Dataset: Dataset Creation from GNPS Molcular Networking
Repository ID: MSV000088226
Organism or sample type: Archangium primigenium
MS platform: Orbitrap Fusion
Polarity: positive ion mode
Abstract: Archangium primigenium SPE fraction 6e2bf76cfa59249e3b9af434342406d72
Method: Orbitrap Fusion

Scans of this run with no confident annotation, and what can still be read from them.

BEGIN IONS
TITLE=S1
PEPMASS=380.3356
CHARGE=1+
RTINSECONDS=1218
362.1407 20
336.1613 14
335.2781 21 C18H39O5+ (C2H7N lost)
334.1455 6
195.1219 40 C8H19O5+
177.1116 10
151.0960 7 C6H15O4+
133.0855 53
107.0697 8 C4H11O3+
101.0594 15 C5H9O2+
89.0594 100
87.0438 10 C4H7O2+
85.1008 23 C6H13+
73.0282 7 C3H5O2+
71.0853 23 C5H11+
59.0490 11 C3H7O+
57.0697 23 C4H9+
END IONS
Likely 3,6,9,12-Tetraoxatetracosan-1-ol, CCCCCCCCCCCCOCCOCCOCCOCCO or a close isomer (C20H42O5, [M+NH4]+).
Ranked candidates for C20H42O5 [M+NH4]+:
3,6,9,12-Tetraoxatetracosan-1-ol, CCCCCCCCCCCCOCCOCCOCCOCCO 0.77
2-[2-[2-[2-(5-methylundecoxy)ethoxy]ethoxy]ethoxy]ethanol, CCCCCCC(C)CCCCOCCOCCOCCOCCO 0.05
something else 0.18

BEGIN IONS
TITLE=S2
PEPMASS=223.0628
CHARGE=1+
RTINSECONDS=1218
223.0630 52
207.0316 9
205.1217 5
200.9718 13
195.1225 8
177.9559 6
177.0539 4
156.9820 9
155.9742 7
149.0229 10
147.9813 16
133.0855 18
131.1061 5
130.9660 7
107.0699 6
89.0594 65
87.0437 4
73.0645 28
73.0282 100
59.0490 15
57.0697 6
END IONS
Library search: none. No confident formula. By mass alone: 131.1061 C7H15O2+, 107.0699 C4H11O3+, 89.0594 C4H9O2+, 73.0645 C4H9O+, 73.0282 C3H5O2+, 59.0490 C3H7O+, 57.0697 C4H9+.

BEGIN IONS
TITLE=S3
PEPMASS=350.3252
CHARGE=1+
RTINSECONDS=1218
228.2029 9
227.2000 70
199.1689 4
151.0960 23 C6H15O4+
133.0854 12
101.0593 100 C5H9O2+
89.0594 28
87.0438 26 C4H7O2+
85.1009 13 C6H13+
73.0282 5 C3H5O2+
71.0852 18 C5H11+
59.0490 11 C3H7O+
57.0697 19 C4H9+
END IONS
C19H44NO4+; most likely C19H40O4 as [M+NH4]+. No structure assigned.
Ranked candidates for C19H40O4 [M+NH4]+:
2-[2-(2-tridecoxyethoxy)ethoxy]ethanol, CCCCCCCCCCCCCOCCOCCOCCO 0.45
2-[2-[2-(11-methyldodecoxy)ethoxy]ethoxy]ethanol, CC(C)CCCCCCCCCCOCCOCCOCCO 0.05
something else 0.50

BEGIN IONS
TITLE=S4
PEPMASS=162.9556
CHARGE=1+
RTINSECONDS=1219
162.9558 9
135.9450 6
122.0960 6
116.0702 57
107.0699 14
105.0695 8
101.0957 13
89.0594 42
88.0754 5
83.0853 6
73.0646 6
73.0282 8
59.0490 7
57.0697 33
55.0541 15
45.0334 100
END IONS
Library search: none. No confident formula.

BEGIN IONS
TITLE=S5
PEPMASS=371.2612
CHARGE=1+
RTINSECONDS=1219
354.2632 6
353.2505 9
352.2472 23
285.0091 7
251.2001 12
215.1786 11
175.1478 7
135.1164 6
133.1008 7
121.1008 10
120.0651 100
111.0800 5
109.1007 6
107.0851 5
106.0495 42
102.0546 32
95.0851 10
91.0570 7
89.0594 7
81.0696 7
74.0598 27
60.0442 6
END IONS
C20H36NO5+; most likely C20H35NO5 as [M+H]+. No structure assigned. What was isolated is the M+1 isotope of that ion.

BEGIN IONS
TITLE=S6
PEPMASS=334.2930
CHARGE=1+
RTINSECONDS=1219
306.8502 6
288.8387 6
237.9073 5
228.2041 12
227.2000 46
195.1222 10
177.1111 5
151.0961 15 C6H15O4+
133.0855 34
107.0700 7 C4H11O3+
99.1163 5 C7H15+
89.0594 100
87.0437 29 C4H7O2+
85.1009 48 C6H13+
74.0962 5
73.0646 4 C4H9O+
73.0282 16 C3H5O2+
71.0853 58 C5H11+
59.0490 13 C3H7O+
57.0697 60 C4H9+
END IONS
Best ion formula, uncertain: C18H40NO4+.
Ranked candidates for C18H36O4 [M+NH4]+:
2-[2-(2-dodec-1-enoxyethoxy)ethoxy]ethanol, CCCCCCCCCCC=COCCOCCOCCO 0.25
something else 0.75

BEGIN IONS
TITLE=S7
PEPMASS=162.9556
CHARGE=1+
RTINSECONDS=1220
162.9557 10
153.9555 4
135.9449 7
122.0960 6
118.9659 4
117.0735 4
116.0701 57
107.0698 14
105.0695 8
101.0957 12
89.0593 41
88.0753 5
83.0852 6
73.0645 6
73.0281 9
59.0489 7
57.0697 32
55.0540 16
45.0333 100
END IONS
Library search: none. No confident formula.

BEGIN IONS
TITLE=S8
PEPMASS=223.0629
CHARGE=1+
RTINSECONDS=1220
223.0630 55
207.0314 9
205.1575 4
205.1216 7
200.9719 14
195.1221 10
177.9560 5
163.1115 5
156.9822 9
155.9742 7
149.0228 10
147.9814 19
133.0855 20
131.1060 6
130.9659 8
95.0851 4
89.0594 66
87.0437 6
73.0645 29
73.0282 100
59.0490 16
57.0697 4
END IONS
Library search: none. No confident formula. By mass alone: 131.1060 C7H15O2+, 89.0594 C4H9O2+, 87.0437 C4H7O2+, 73.0645 C4H9O+, 73.0282 C3H5O2+, 59.0490 C3H7O+.
